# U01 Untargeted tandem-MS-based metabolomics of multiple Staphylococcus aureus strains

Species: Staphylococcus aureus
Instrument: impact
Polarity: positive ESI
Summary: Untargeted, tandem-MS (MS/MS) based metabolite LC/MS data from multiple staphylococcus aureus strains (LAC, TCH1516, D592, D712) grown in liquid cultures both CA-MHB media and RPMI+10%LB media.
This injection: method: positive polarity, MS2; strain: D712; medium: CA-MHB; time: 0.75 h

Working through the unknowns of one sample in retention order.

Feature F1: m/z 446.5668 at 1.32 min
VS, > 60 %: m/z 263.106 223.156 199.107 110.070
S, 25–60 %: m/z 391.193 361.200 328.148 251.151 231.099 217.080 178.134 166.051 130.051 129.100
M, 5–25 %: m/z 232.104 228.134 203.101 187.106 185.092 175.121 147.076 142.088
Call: No formula scored well. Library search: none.

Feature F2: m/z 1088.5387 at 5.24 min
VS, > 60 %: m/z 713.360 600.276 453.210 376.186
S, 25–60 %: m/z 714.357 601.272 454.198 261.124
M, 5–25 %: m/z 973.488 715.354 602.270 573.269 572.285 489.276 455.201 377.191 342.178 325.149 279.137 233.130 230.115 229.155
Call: Tentative composition C53H74N11O14+.
Peak assignments: 279.137 = C19H19O2+; 233.130 = C18H17+; 229.155 = C11H21N2O3+

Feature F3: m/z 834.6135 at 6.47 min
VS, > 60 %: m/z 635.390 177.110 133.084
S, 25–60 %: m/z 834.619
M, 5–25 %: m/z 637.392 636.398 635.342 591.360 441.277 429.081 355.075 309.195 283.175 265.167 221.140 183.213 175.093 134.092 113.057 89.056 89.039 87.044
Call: Tentative composition C41H88NO15+.

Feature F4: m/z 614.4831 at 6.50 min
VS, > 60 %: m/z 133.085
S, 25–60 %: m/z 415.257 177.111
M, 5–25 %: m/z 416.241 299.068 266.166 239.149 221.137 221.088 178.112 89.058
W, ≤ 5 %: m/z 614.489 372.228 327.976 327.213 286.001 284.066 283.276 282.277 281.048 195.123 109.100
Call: Tentative composition C31H68NO10+.
Chance of each structure for C31H64O10 [M+NH4]+: CCCCCCCCCCCCCOCCOCCOCCOCCOCCOCCOCCOCCOCCO (0.19); none of these (0.81)
Peak assignments: 327.213 = C18H31O5+; 282.277 = C18H36NO+; 239.149 = C10H23O6+; 221.137 = C10H21O5+; 195.123 = C8H19O5+; 177.111 = C8H17O4+; 133.085 = C6H13O3+; 89.058 = C4H9O2+
